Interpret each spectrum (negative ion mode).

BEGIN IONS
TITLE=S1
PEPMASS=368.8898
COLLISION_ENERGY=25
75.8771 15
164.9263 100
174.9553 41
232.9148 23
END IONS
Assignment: Reads as inorganic or metal-containing ion. (p = 0.80). Retention 23.9 min.

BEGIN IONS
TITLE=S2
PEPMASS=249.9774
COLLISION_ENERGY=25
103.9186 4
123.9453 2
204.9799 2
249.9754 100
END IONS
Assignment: Reads as inorganic or metal-containing ion. This scan alone may not settle the call. (p = 0.78). Retention 23.9 min.

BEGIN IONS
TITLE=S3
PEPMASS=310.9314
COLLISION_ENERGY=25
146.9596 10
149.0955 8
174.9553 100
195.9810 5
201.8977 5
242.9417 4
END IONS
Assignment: Reads as inorganic or metal-containing ion. (p = 0.80). Retention 24.0 min.

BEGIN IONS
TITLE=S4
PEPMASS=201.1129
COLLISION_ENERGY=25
75.0068 15
97.0276 7
139.1120 47 C9H15O-
183.1023 9 C10H15O3-
201.1128 100 precursor
END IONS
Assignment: [M-H]- of C10H18O4; best candidate, uncertain: Sebacic acid, O=C(O)CCCCCCCCC(=O)O. (p = 0.55). Retention 24.0 min.
Chance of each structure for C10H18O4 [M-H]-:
  55% Sebacic acid, O=C(O)CCCCCCCCC(=O)O
  45% not listed

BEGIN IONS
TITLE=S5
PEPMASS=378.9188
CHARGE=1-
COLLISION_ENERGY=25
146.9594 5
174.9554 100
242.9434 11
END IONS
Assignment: Reads as inorganic or metal-containing ion. (p = 0.80). Retention 24.0 min.

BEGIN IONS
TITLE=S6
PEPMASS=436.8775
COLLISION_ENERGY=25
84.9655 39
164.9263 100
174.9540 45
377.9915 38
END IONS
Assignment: Reads as inorganic or metal-containing ion. (p = 0.65). Retention 23.9 min.

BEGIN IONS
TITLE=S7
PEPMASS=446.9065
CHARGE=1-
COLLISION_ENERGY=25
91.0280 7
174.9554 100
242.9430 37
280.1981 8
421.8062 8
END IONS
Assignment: Reads as inorganic or metal-containing ion. (p = 0.65). Retention 24.0 min.

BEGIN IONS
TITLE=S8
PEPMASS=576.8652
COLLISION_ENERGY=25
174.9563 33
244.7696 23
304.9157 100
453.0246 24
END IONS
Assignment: Reads as inorganic or metal-containing ion. (p = 0.65). Retention 24.0 min.

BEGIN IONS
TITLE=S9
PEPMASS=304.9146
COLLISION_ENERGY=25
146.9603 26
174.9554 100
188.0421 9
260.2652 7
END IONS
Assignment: Reads as inorganic or metal-containing ion. (p = 0.65). Retention 23.9 min.

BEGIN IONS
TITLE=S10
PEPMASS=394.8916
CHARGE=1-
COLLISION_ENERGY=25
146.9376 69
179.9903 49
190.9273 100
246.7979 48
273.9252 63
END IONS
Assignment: Reads as inorganic or metal-containing ion. (p = 0.65). Retention 24.0 min.

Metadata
Organism: Homo sapiens
Instrument: Thermo Q Exactive Orbitrap
Preparation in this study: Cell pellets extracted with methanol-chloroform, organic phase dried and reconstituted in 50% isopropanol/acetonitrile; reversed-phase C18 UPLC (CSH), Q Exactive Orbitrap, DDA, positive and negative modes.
This injection: material: renal cancer cells; genotype: STBD1 knockdown (shSTBD1); medium: DMEM with 10% fetal bovine serum; method: negative ion mode; strain: RCC4; extract: methanol-chloroform lipid extraction
Dataset: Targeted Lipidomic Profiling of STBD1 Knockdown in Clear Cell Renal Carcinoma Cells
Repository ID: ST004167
